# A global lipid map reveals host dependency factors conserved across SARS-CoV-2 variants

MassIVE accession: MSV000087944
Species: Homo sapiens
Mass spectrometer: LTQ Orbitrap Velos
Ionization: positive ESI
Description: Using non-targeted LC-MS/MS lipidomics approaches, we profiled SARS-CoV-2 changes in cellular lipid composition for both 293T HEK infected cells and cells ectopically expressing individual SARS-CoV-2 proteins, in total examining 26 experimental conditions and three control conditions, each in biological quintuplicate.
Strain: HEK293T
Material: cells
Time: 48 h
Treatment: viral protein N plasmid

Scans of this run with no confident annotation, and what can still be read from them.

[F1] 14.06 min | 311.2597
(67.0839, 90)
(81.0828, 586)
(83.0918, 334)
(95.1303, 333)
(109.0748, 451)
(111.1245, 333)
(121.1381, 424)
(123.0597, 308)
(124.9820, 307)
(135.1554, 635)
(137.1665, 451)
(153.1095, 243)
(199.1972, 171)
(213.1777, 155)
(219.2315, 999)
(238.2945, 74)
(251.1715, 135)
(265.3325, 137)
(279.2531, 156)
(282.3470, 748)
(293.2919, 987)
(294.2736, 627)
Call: Ion formula C19H35O3+; adduct and structure open. This scan alone may not settle the call. Much of the strong signal is not assigned to this ion.

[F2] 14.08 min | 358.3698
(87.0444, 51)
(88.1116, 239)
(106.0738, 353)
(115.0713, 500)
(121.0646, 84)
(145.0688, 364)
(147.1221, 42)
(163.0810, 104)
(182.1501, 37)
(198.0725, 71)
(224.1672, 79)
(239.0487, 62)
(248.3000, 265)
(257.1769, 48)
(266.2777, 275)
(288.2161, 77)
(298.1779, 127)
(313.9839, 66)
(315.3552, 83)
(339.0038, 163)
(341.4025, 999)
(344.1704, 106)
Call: Best ion formula, uncertain: C22H48NO2+.

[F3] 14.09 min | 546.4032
(100.0049, 41)
(102.0709, 44)
(121.0658, 230) C8H9O+
(130.8535, 38)
(133.0868, 999)
(147.0823, 110) C10H11O+
(164.2029, 45)
(165.0922, 292) C10H13O2+
(177.1131, 226)
(181.9619, 43)
(209.1200, 122)
(247.2075, 388) C17H27O+
(271.2975, 39)
(291.2336, 619) C19H31O2+
(315.1795, 38)
(354.3950, 41)
(362.4329, 47)
(363.9732, 45)
(403.2379, 147)
(438.7040, 45)
(455.8999, 40)
(509.1632, 45)
Call: Tentatively CCCCCCCCCc1ccc(OCCOCCOCCOCCOCCOCCOCCO)cc1 or a related isomer (C29H52O8, [M+NH4]+).
Possible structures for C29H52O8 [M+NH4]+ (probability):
  CCCCCCCCCc1ccc(OCCOCCOCCOCCOCCOCCOCCO)cc1: 21%
  CCCCCCC(C)(C)c1ccc(OCCOCCOCCOCCOCCOCCOCCO)cc1: 17%
  other: 62%

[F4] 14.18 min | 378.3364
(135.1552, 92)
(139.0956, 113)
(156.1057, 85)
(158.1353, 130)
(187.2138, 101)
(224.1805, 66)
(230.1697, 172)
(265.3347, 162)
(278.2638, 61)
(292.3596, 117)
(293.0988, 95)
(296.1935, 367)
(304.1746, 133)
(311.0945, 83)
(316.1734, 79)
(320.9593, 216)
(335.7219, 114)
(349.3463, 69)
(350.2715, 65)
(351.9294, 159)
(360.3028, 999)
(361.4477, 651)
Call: Ion formula C22H45NNaO2+; adduct and structure open. This ion alone may not settle the call. Much of the strong signal is not assigned to this ion.

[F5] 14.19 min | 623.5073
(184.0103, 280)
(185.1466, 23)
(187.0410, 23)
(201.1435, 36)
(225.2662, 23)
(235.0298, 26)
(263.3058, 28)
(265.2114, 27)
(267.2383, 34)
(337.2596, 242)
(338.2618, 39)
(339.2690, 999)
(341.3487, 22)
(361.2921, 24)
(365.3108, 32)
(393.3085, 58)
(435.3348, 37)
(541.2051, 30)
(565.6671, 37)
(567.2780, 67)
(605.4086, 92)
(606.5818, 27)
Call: Ion formula C41H67O4+; adduct and structure open. This scan alone may not settle the call.

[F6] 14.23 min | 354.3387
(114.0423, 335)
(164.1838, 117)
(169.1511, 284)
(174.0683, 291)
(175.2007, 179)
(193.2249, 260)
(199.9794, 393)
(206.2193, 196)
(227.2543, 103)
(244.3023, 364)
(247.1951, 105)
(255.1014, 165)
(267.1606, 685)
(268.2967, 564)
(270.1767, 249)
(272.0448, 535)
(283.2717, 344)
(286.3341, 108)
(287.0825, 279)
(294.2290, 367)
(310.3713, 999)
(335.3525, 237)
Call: Best ion formula, uncertain: C22H44NO2+. This scan alone may not settle the call. Much of the strong signal is not assigned to this ion.

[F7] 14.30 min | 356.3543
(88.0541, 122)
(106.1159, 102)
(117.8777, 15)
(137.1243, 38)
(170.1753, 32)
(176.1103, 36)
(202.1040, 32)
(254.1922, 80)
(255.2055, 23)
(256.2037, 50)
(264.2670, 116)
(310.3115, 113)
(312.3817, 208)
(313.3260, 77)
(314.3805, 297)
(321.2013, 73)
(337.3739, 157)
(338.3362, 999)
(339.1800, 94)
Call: Ion formula C22H46NO2+; adduct and structure open. Much of the strong signal is not assigned to this ion.

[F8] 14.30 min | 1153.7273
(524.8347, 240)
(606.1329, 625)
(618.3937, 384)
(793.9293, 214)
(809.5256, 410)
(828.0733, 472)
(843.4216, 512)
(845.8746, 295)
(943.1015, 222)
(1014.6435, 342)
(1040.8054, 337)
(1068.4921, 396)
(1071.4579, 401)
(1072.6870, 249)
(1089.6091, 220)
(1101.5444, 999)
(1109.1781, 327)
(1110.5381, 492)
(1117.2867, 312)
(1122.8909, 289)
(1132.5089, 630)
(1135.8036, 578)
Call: Best ion formula, uncertain: C57H105N2O21+. This ion alone may not settle the call. Much of the strong signal is not assigned to this ion.

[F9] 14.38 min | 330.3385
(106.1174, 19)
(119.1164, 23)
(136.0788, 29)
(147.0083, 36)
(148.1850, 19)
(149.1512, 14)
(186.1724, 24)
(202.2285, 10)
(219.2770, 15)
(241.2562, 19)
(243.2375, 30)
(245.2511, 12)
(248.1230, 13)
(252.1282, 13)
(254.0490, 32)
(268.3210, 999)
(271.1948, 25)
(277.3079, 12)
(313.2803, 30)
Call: Best ion formula, uncertain: C20H44NO2+.

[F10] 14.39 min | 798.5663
(146.9828, 212) C2H5NaO4P+
(311.2608, 15)
(339.2916, 26)
(467.2557, 14)
(575.5081, 21)
(593.5197, 33)
(615.5000, 999)
(615.6489, 15)
(739.4937, 135) C39H73NaO9P+ loss of C3H9N
(798.5679, 44) C42H82NNaO9P+ (precursor)
Call: Likely formula C42H82NO9P ([M+Na]+, ion C42H82NNaO9P+).

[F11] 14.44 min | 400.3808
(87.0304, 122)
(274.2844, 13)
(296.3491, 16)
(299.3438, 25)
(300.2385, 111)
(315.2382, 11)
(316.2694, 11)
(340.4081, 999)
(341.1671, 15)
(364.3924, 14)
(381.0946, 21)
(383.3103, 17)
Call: Ion formula C24H50NO3+; adduct and structure open. This scan alone may not settle the call. Much of the strong signal is not assigned to this ion.

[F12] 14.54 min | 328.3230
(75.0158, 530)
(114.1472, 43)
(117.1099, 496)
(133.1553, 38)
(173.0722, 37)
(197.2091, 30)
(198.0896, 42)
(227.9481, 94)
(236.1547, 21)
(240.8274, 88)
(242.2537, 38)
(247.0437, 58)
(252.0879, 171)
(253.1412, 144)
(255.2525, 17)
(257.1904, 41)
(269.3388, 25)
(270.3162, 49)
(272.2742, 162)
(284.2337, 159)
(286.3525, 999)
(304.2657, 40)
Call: Ion formula C20H42NO2+; adduct and structure open. Much of the strong signal is not assigned to this ion.

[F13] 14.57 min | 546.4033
(100.9149, 45)
(121.0657, 322) C8H9O+
(133.0868, 999)
(147.0818, 123) C10H11O+
(157.9439, 43)
(165.0919, 454) C10H13O2+
(177.1134, 215)
(209.1175, 209) C12H17O3+
(247.2073, 435) C17H27O+
(261.2726, 52)
(262.2567, 122)
(291.2339, 813) C19H31O2+
(305.2832, 54)
(325.0494, 49)
(353.2272, 53)
(403.2342, 203) C20H35O8+ loss of C9H21N
(403.4179, 45)
(473.8733, 59)
(478.2750, 55)
(492.4383, 56)
Call: Tentatively CCCCCCCCCc1ccc(OCCOCCOCCOCCOCCOCCOCCO)cc1 or a related isomer (C29H52O8, [M+NH4]+).
Possible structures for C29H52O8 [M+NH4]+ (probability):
  CCCCCCCCCc1ccc(OCCOCCOCCOCCOCCOCCOCCO)cc1: 21%
  CCCCCCC(C)(C)c1ccc(OCCOCCOCCOCCOCCOCCOCCO)cc1: 17%
  other: 62%

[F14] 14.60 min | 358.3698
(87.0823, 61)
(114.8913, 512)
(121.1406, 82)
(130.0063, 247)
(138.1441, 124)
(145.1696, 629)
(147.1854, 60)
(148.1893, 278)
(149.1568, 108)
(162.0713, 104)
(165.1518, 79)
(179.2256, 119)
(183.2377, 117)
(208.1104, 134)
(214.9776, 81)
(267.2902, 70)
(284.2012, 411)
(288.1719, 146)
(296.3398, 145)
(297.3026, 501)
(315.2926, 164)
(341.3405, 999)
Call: Best ion formula, uncertain: C22H48NO2+.

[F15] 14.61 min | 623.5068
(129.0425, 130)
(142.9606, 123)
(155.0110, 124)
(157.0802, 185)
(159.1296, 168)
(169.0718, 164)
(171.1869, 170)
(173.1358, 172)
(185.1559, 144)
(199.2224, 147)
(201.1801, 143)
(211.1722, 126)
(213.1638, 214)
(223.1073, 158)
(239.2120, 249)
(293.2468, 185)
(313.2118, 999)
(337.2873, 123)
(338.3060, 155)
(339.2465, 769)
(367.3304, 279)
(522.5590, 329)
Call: Best ion formula, uncertain: C41H67O4+. This scan alone may not settle the call. Much of the strong signal is not assigned to this ion.

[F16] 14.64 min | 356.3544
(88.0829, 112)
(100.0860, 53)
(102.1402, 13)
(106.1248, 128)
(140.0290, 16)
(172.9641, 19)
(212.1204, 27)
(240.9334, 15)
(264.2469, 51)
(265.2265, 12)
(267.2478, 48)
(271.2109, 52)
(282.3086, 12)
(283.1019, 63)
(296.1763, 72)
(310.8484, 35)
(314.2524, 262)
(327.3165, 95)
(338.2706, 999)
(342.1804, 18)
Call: Best ion formula, uncertain: C22H46NO2+. Much of the strong signal is not assigned to this ion.

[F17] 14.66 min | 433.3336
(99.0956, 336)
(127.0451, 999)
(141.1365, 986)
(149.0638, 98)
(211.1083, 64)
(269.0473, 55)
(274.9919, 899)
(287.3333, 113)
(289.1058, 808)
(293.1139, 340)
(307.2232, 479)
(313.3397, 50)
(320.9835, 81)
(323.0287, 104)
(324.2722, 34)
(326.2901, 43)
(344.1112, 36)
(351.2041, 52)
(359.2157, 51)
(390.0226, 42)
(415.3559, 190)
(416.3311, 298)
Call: Best ion formula, uncertain: C27H45O4+. This scan alone may not settle the call. Much of the strong signal is not assigned to this ion.

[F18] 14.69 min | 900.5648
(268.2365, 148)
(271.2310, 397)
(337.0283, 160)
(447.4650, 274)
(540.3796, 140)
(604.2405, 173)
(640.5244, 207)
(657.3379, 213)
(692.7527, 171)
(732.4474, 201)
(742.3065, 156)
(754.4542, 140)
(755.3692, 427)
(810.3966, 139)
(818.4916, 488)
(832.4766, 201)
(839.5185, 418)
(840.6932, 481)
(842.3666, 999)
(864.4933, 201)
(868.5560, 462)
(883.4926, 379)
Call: Best ion formula, uncertain: C47H83NO13P+. This scan alone may not settle the call. Much of the strong signal is not assigned to this ion.

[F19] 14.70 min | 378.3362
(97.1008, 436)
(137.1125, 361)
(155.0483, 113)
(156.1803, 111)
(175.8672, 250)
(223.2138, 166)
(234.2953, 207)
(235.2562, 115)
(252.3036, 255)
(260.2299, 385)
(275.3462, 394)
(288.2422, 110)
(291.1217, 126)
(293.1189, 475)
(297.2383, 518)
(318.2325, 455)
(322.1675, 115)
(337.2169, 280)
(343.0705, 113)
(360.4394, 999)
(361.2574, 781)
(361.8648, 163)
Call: Best ion formula, uncertain: C22H45NNaO2+. This ion alone may not settle the call. Much of the strong signal is not assigned to this ion.

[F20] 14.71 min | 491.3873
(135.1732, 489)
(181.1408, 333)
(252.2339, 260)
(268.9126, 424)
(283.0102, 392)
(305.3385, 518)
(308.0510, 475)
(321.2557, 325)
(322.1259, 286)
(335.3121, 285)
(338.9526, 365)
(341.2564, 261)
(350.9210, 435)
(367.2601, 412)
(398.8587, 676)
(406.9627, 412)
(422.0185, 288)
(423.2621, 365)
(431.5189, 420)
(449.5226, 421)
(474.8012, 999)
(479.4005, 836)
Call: Best ion formula, uncertain: C29H51N2O4+. This scan alone may not settle the call. Much of the strong signal is not assigned to this ion.

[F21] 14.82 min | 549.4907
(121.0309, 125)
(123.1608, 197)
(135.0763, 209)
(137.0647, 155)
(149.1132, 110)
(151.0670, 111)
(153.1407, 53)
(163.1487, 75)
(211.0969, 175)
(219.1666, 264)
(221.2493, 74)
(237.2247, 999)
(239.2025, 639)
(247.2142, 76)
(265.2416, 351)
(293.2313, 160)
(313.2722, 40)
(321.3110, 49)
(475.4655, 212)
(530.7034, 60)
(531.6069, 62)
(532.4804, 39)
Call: Best ion formula, uncertain: C35H65O4+. Much of the strong signal is not assigned to this ion.

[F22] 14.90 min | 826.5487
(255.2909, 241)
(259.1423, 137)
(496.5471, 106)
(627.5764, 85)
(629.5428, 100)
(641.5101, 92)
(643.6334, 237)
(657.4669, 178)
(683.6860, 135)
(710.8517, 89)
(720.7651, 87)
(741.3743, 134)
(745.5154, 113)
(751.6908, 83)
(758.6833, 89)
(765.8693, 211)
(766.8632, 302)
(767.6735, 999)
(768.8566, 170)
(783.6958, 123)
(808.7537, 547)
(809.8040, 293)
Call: Best ion formula, uncertain: C41H81NO13P+. This ion alone may not settle the call. Much of the strong signal is not assigned to this ion.
